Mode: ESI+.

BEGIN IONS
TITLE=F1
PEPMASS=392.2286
95.0856 31 C7H11+
97.0648 63 C6H9O+
99.0441 100 C5H7O2+
101.0600 36 C5H9O2+
111.0438 19 C6H7O2+
113.0595 51 C6H9O2+
115.0757 47 C6H11O2+
121.1012 23 C9H13+
123.0800 37 C8H11O+
123.1154 19
131.0704 23 C6H11O3+
137.0967 19 C9H13O+
139.0741 21
149.0240 48 C8H5O3+
150.0266 36
157.0861 22 C8H13O3+
END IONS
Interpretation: Tentative composition C18H34NO8+. This scan alone may not settle the call. Eluted at 532 s.

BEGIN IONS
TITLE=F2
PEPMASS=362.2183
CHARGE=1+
95.0857 18 C7H11+
97.0649 69 C6H9O+
99.0442 100 C5H7O2+
101.0597 33 C5H9O2+
109.0647 16 C7H9O+
109.1010 21 C8H13+
111.0157 11
111.0807 25 C7H11O+
113.0600 62 C6H9O2+
115.0755 30 C6H11O2+
123.0807 33 C8H11O+
132.1386 19
141.0916 16 C8H13O2+
157.0865 23 C8H13O3+
159.0946 10
189.7730 11
245.2281 13
245.7675 11
269.3068 15
299.3114 14
305.3735 12
313.2721 13
END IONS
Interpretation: Likely formula C17H28O7 ([M+NH4]+, ion C17H32NO7+). Eluted at 537 s.

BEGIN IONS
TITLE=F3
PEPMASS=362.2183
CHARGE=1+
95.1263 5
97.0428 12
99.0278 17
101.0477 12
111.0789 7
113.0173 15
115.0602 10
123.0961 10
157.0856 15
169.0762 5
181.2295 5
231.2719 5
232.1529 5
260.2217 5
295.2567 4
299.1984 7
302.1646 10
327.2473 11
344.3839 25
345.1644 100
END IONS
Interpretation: The ion is C17H32NO7+. This scan alone may not settle the call. Eluted at 538 s.

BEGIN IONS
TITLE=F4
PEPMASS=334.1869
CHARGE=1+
95.0860 19 C7H11+
97.0648 89 C6H9O+
99.0438 67 C5H7O2+
101.0596 49 C5H9O2+
109.0652 31 C7H9O+
113.0597 56 C6H9O2+
115.0757 48 C6H11O2+
123.0801 22 C8H11O+
127.0750 15 C7H11O2+
131.0703 44 C6H11O3+
169.0863 50 C9H13O3+ (C6H15NO4 lost)
215.1286 74 C11H19O4+ (C4H9NO3 lost)
233.2646 13
241.2734 27
274.1211 18
291.7144 14
295.3416 13
316.1890 24
334.1903 100 C15H28NO7+ (precursor)
END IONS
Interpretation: Tentative composition C15H28NO7+. This spectrum alone may not be enough to confirm it. Eluted at 538 s.

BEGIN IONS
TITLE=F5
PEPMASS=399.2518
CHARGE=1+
98.9843 8 H4O4P+
101.0962 13 C6H13O+ (piece *CCOCCCC)
125.0003 5 C2H6O4P+
143.0108 19 C2H8O5P+
199.0736 100 C6H16O5P+
267.1214 5
299.1627 23 C12H28O6P+ (piece *OP(=O)(OCCOCCCC)OCCOCCCC)
309.2797 37
310.2831 13
END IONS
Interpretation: [M+H]+ of C18H39O7P, probably Tri(butoxyethyl)phosphate, CCCCOCCOP(=O)(OCCOCCCC)OCCOCCCC. Class: Organic phosphoric acids and derivatives. Eluted at 540 s.
Structure candidates for C18H39O7P [M+H]+, most likely first: Tri(butoxyethyl)phosphate, CCCCOCCOP(=O)(OCCOCCCC)OCCOCCCC: 89%; something else: 11%

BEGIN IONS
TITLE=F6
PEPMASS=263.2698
104.9925 16
132.1387 100 C7H18NO+ (C7H17NO lost)
245.1177 4
245.1544 8
245.2271 4
END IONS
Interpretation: Tentative composition C14H35N2O2+. Eluted at 542 s.

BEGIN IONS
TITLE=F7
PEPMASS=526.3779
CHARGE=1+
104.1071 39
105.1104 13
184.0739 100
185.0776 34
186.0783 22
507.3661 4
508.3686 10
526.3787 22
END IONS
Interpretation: The ion is C26H55NO7P+. Class: Glycerophospholipids. What was isolated is the M+2 isotope of that ion. Eluted at 546 s.

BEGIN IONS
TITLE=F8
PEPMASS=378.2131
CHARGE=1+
95.0855 20 C7H11+
97.0649 62 C6H9O+
99.0442 100 C5H7O2+
101.0603 35 C5H9O2+
106.8784 12
109.0778 13
109.1010 17 C8H13+
111.0808 19 C7H11O+
113.0596 27 C6H9O2+
115.0759 36 C6H11O2+
123.0812 28 C8H11O+
129.1323 12
131.0708 19 C6H11O3+
141.0545 17 C7H9O3+
141.0911 27 C8H13O2+
142.0992 23
151.0071 12
253.3103 12
283.0102 12
346.0237 14
358.2093 12
360.2602 15
364.1031 14
END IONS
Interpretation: Tentative composition C17H32NO8+. This spectrum alone may not be enough to confirm it. Eluted at 552 s.

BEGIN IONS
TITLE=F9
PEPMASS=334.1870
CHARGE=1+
97.0649 50 C6H9O+
99.0442 35 C5H7O2+
101.0602 29 C5H9O2+
113.0602 38 C6H9O2+
115.0754 30 C6H11O2+
123.0793 14
131.0710 25 C6H11O3+
167.8082 12
169.0861 24 C9H13O3+ (C6H15NO4 lost)
215.1288 100 C11H19O4+ (C4H9NO3 lost)
316.1869 15
END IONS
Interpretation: Tentative composition C15H28NO7+. This spectrum alone may not be enough to confirm it. Eluted at 553 s.

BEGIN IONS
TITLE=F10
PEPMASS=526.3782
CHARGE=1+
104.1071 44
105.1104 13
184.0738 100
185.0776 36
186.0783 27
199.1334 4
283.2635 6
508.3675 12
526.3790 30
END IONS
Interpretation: Tentative composition C26H55NO7P+. What was isolated is the M+2 isotope of that ion. Eluted at 555 s.

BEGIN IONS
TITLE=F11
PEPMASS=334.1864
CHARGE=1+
92.0579 10
97.0648 75 C6H9O+
99.0442 61 C5H7O2+
101.0596 35 C5H9O2+
109.0647 17 C7H9O+
111.0812 13 C7H11O+
113.0597 47 C6H9O2+
115.0755 49 C6H11O2+
123.0808 36 C8H11O+
125.0604 14 C7H9O2+
131.0706 37 C6H11O3+
137.9733 11
157.0869 18 C8H13O3+ (C7H15NO4 lost)
168.1853 13
169.0858 46 C9H13O3+ (C6H15NO4 lost)
170.9600 11
174.8588 12
215.1288 100 C11H19O4+ (C4H9NO3 lost)
269.9486 10
316.1820 12
END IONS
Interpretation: Tentative composition C15H28NO7+. This spectrum alone may not be enough to confirm it. Eluted at 564 s.

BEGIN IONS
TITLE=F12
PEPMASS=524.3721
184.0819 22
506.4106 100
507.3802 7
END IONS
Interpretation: The ion is C26H55NO7P+. Much of the strong signal is not assigned to this ion. Eluted at 566 s.

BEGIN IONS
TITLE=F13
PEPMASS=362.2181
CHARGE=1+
95.0856 14 C7H11+
97.0648 61 C6H9O+
99.0440 100 C5H7O2+
101.0599 39 C5H9O2+
109.0651 16 C7H9O+
111.0805 23 C7H11O+
113.0598 44 C6H9O2+
115.0414 9
115.0760 33 C6H11O2+
121.1018 14 C9H13+
123.0801 32 C8H11O+
131.0702 17 C6H11O3+
132.1386 17
141.0914 16 C8H13O2+
157.0867 14 C8H13O3+
162.0702 11
174.0241 9
187.8297 9
214.0360 9
243.1607 22 C13H23O4+ (C4H9NO3 lost)
264.7712 8
269.3044 19
344.1845 13 C17H28O7+•
END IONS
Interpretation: Likely formula C17H28O7 ([M+NH4]+, ion C17H32NO7+). Eluted at 567 s.

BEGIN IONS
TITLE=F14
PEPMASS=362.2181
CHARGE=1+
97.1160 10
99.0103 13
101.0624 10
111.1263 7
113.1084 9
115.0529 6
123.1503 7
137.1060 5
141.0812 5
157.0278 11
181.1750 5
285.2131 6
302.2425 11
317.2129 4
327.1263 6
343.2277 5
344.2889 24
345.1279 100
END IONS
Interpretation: The ion is C17H32NO7+. This scan alone may not settle the call. Eluted at 567 s.

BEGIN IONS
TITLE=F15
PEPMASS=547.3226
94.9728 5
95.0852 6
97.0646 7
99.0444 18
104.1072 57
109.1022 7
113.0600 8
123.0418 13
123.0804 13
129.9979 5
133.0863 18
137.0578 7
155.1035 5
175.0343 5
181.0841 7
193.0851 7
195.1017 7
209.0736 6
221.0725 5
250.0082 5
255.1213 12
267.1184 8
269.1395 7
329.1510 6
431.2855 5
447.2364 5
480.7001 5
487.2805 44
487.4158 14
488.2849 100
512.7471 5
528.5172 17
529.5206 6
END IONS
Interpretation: Fragments with one fitting formula: 133.0863 C6H13O3+, 113.0600 C6H9O2+, 104.1072 C5H14NO+, 99.0444 C5H7O2+, 95.0852 C7H11+. No formula scored well. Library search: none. Eluted at 568 s.

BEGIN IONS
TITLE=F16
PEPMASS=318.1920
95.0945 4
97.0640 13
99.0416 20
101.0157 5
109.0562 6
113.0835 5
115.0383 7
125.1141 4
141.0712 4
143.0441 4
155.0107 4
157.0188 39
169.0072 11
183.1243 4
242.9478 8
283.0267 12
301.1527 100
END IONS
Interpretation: The ion is C15H28NO6+. This scan alone may not settle the call. Eluted at 570 s.

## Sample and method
Species: Homo sapiens
Acquired on: LTQ Velos ETD
Study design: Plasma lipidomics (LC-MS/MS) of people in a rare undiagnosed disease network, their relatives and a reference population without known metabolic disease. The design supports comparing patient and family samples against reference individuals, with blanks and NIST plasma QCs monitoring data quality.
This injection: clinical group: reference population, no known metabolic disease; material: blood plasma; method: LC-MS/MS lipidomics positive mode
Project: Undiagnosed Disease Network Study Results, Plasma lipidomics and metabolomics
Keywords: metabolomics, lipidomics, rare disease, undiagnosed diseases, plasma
